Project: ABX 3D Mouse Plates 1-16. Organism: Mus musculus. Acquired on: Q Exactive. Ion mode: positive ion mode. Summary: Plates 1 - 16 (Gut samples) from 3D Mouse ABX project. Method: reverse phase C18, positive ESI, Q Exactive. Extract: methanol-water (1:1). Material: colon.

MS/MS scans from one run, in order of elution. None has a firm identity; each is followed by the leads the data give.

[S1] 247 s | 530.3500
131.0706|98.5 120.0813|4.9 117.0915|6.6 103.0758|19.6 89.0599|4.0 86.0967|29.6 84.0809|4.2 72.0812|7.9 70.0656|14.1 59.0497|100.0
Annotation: Fragments with one fitting formula: 131.0706 C6H11O3+, 117.0915 C6H13O2+, 103.0758 C5H11O2+, 86.0967 C5H12N+, 72.0812 C4H10N+, 70.0656 C4H8N+, 59.0497 C3H7O+. Possible markers: 86.0967 (leucine or isoleucine immonium). Candidate ion formulas, none certain: C31H48NO6+ (90% of fragment height); C28H52NO6S+ (90% of fragment height). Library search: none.

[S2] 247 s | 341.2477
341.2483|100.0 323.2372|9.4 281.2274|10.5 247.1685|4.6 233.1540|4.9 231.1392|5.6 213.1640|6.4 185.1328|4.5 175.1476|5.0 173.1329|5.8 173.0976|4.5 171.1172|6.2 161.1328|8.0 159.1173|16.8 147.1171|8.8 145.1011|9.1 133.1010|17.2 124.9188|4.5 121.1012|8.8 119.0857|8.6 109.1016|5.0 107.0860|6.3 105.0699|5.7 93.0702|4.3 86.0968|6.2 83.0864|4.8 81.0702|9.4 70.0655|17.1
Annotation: Mass differences fit H2O to 323.2372, C2H4O2 to 281.2274. Fragments with one fitting formula: 173.1329 C13H17+, 171.1172 C13H15+, 161.1328 C12H17+, 159.1173 C12H15+, 147.1171 C11H15+, 145.1011 C11H13+, 133.1010 C10H13+, 121.1012 C9H13+, 119.0857 C9H11+, 109.1016 C8H13+, 107.0860 C8H11+, 105.0699 C8H9+, 93.0702 C7H9+, 86.0968 C5H12N+, 83.0864 C6H11+, 81.0702 C6H9+, 70.0655 C4H8N+. Possible markers: 86.0968 (leucine or isoleucine immonium), 70.0655 (proline immonium). Formula: undetermined. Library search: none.

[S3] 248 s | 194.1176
194.1178|100.0 [precursor] 136.0477|3.5 135.0442|68.5 [C8H7O2+ (C3H9N lost)] 107.0493|3.5 [C7H7O+ (C4H9NO lost)] 58.0657|20.4 [C3H8N+ (C8H8O2 lost)]
Annotation: Tentatively (4-carboxyphenyl)methyl-trimethylazanium, C[N+](C)(C)Cc1ccc(C(=O)O)cc1 (C11H16NO2, [M]+).
Candidates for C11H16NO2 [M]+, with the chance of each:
  0.58 (4-carboxyphenyl)methyl-trimethylazanium, C[N+](C)(C)Cc1ccc(C(=O)O)cc1
  0.06 (3-carboxyphenyl)methyl-trimethylazanium, C[N+](C)(C)Cc1cccc(C(=O)O)c1
  0.36 other

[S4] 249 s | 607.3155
303.1707|33.7 [C17H23N2O3+] 180.1022|100.0 [C10H14NO2+] 124.0760|9.9 [C7H10NO+] 120.0812|14.0 [C8H10N+] 110.0715|10.2 [C5H8N3+] 86.0967|35.2 [C5H12N+] 72.0811|10.3 [C4H10N+] 70.0655|13.8 [C4H8N+]
Annotation: Tentative composition C33H43N4O7+. Class: Tetrapyrroles and derivatives.

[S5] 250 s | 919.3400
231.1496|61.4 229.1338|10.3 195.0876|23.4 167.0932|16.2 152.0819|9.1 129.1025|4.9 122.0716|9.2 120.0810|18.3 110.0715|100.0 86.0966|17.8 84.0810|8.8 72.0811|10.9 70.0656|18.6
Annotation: Fragments with one fitting formula: 152.0819 C7H10N3O+, 122.0716 C6H8N3+, 120.0810 C8H10N+, 110.0715 C5H8N3+, 86.0966 C5H12N+, 84.0810 C5H10N+, 72.0811 C4H10N+, 70.0656 C4H8N+. Possible markers: 120.0810 (phenylalanine immonium), 110.0715 (histidine immonium), 86.0966 (leucine or isoleucine immonium). Formula: undetermined. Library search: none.

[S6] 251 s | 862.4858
333.1558|12.8 286.1563|4.8 [C16H20N3O2+] 276.1347|18.2 [C14H18N3O3+] 205.0986|11.2 200.1395|12.0 [C9H18N3O2+] 177.1027|15.6 [C10H13N2O+] 173.1291|4.7 [C8H17N2O2+] 165.1020|6.7 [C9H13N2O+] 159.0921|15.1 [C10H11N2+] 136.0761|6.8 [C8H10NO+] 129.1024|17.6 [C6H13N2O+] 120.0811|100.0 [C8H10N+] 110.0713|6.5 [C5H8N3+] 101.0713|36.0 [C4H9N2O+] 86.0967|55.2 [C5H12N+] 84.0810|17.1 [C5H10N+] 84.0446|19.7 [C4H6NO+] 72.0813|23.8 [C4H10N+] 70.0655|36.9 [C4H8N+]
Annotation: Tentative composition C44H64N9O9+.

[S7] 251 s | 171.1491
171.1495|100.0 [precursor] 148.9773|52.8 130.9665|28.6 125.9613|9.0 107.9502|12.8 93.0578|4.2 89.9402|11.3 89.0711|96.6 [C3H9N2O+ (C6H10 lost)] 83.0857|23.7 [C6H11+ (C3H8N2O lost)] 72.0448|79.9 [C3H6NO+ (C6H13N lost)] 55.0548|10.7 [C4H7+ (C5H12N2O lost)]
Annotation: [M+H]+ of C9H18N2O; a weak lead is 3-Cyclohexyl-1,1-dimethylurea, CN(C)C(=O)NC1CCCCC1 or something close to it.
Candidates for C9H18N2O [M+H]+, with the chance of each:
  0.35 3-Cyclohexyl-1,1-dimethylurea, CN(C)C(=O)NC1CCCCC1
  0.65 other

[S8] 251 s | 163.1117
163.1118|70.5 [precursor] 140.0298|5.4 139.9826|23.9 136.0764|4.9 131.9745|5.8 131.0494|15.6 121.0650|100.0 [C8H9O+ (C3H6 lost)] 119.0864|4.6 [C9H11+ (C2H4O lost)] 116.9666|14.8 113.9637|24.2 107.0856|12.5 [C8H11+ (C3H4O lost)] 105.0333|22.0 [C7H5O+ (C4H10 lost)] 103.0542|4.5 [C8H7+ (C3H8O lost)] 93.0702|5.3 [C7H9+ (C4H6O lost)] 80.9453|5.1 72.9375|5.8 55.9351|4.7
Annotation: C11H15O+; most likely C11H14O as [M+H]+. No structure assigned.
Candidates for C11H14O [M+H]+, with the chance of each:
  0.44 4'-Isopropylacetophenone, CC(=O)c1ccc(C(C)C)cc1
  0.56 other

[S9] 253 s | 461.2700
461.2734|96.9 [precursor] 390.2553|9.6 389.2515|100.0 [C18H38NaO7+ (C3H4O2 lost)] 337.2547|7.1 208.0642|4.5 126.0220|10.7 120.0810|8.1 86.0968|5.2
Annotation: C21H42NaO9+; most likely C21H42O9 as [M+Na]+. No structure assigned. A better scan would help confirm this.
Candidates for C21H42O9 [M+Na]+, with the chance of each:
  0.31 CCCCCCOCCOCCOCCOCCOCCOCCOCCC(=O)O
  0.14 CC(O)COC(C)COC(C)COC(C)COC(C)COC(C)COCCC(=O)O
  0.55 other

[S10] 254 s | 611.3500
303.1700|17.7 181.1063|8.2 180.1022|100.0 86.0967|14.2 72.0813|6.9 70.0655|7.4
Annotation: Fragments with one fitting formula: 86.0967 C5H12N+, 72.0813 C4H10N+, 70.0655 C4H8N+. Formula: undetermined. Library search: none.

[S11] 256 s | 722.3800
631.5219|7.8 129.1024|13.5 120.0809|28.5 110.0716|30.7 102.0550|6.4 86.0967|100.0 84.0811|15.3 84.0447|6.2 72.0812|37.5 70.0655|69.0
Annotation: Fragments with one fitting formula: 129.1024 C6H13N2O+, 120.0809 C8H10N+, 110.0716 C5H8N3+, 102.0550 C4H8NO2+, 86.0967 C5H12N+, 84.0811 C5H10N+, 84.0447 C4H6NO+, 72.0812 C4H10N+, 70.0655 C4H8N+. Possible markers: 120.0809 (phenylalanine immonium), 110.0716 (histidine immonium), 86.0967 (leucine or isoleucine immonium). Formula: undetermined. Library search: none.

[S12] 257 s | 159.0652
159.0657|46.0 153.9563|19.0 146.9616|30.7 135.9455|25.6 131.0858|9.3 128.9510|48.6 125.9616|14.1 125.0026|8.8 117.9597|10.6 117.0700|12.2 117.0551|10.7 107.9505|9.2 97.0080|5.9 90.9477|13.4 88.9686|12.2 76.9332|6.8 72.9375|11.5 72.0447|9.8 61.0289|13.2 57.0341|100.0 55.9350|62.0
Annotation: Tentative composition C7H11O4+.

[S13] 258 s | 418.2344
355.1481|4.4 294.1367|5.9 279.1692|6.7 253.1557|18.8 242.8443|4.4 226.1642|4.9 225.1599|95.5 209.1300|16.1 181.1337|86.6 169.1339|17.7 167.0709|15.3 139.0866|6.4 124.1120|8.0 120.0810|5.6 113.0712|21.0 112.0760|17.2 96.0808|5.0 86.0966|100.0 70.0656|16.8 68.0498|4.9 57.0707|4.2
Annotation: Fragments with one fitting formula: 169.1339 C9H17N2O+, 124.1120 C8H14N+, 120.0810 C8H10N+, 113.0712 C5H9N2O+, 112.0760 C6H10NO+, 86.0966 C5H12N+, 70.0656 C4H8N+. Possible markers: 86.0966 (leucine or isoleucine immonium), 70.0656 (proline immonium). Formula: undetermined. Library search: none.

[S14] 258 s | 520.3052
520.3082|100.0 [precursor] 514.5568|3.7 504.6031|4.1 499.4931|4.2 457.3152|4.3 456.3093|31.3 [C26H43NNaO4+ (CH4OS lost)] 289.7910|3.4 218.9712|3.5 148.0042|16.8 [C2H7NNaO3S+] 120.0811|3.6 [C8H10N+] 94.0123|3.0 86.0966|25.5 [C5H12N+] 74.9884|3.1 72.0812|4.7 [C4H10N+] 70.0654|6.6 [C4H8N+] 57.9158|3.1
Annotation: Tentative composition C27H47NNaO5S+. A better scan would help confirm this.

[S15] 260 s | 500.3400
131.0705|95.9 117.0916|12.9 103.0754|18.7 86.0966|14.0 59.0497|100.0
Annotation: Fragments with one fitting formula: 131.0705 C6H11O3+, 117.0916 C6H13O2+, 86.0966 C5H12N+, 59.0497 C3H7O+. Formula: undetermined. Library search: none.

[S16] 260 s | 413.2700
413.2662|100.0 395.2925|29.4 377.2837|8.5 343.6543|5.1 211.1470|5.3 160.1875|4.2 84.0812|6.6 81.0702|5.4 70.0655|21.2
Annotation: Fragments with one fitting formula: 84.0812 C5H10N+, 81.0702 C6H9+, 70.0655 C4H8N+. Possible markers: 84.0812 (lysine or pipecolate immonium), 70.0655 (proline immonium). Formula: undetermined. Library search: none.

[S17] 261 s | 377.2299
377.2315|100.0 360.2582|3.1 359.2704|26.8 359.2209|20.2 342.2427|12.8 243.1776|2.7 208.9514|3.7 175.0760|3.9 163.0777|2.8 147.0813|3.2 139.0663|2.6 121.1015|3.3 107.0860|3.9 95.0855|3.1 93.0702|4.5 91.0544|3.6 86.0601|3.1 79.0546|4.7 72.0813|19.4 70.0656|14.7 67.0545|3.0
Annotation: Mass differences fit H2O to 359.2209. Fragments with one fitting formula: 121.1015 C9H13+, 107.0860 C8H11+, 95.0855 C7H11+, 93.0702 C7H9+, 91.0544 C7H7+, 86.0601 C4H8NO+, 79.0546 C6H7+, 72.0813 C4H10N+, 70.0656 C4H8N+, 67.0545 C5H7+. Possible markers: 70.0656 (proline immonium). Formula: undetermined. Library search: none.

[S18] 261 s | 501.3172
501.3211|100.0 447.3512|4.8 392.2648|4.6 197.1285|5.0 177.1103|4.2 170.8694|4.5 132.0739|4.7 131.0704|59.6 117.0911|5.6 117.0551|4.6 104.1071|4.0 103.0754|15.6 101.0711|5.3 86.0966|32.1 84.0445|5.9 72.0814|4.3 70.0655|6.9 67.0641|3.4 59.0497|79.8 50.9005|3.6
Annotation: Candidate ion formulas, none certain: C25H45N2O8+ (79% of fragment height). Under C25H45N2O8+: fragments: 392.2648 C19H38NO7+, 197.1285 C10H17N2O2+, 131.0704 C6H11O3+, 117.0911 C6H13O2+, 117.0551 C5H9O3+, 104.1071 C5H14NO+, 103.0754 C5H11O2+, 101.0711 C4H9N2O+, 86.0966 C5H12N+, 84.0445 C4H6NO+, 72.0814 C4H10N+, 70.0655 C4H8N+, 59.0497 C3H7O+. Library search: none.

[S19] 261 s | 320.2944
320.2946|100.0 [precursor] 301.2164|3.6 228.2319|23.1 [C14H30NO+ (C7H8 lost)] 169.1019|2.6 163.1126|2.9 [C11H15O+ (C10H23N lost)] 131.0858|2.4 [C10H11+ (C11H27NO lost)] 124.0745|2.7 121.1013|3.1 [C9H13+ (C12H25NO lost)] 91.0544|43.6 [C7H7+] 81.0702|2.8 [C6H9+] 60.0919|2.2 58.0657|16.9 [C3H8N+] 51.0040|2.0 50.8952|2.0
Annotation: C21H38NO+; most likely C21H38NO as [M]+. No structure assigned. Class: Benzene and substituted derivatives.
Candidates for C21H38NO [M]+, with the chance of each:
  0.30 benzyl-(2-hydroxydodecyl)-dimethylazanium, CCCCCCCCCCC(O)C[N+](C)(C)Cc1ccccc1
  0.11 benzyl-(11-hydroxydodecyl)-dimethylazanium, CC(O)CCCCCCCCCC[N+](C)(C)Cc1ccccc1
  0.04 benzyl-(12-hydroxydodecyl)-dimethylazanium, C[N+](C)(CCCCCCCCCCCCO)Cc1ccccc1
  0.04 benzyl-(7-hydroxydodecyl)-dimethylazanium, CCCCCC(O)CCCCCC[N+](C)(C)Cc1ccccc1
  0.51 other
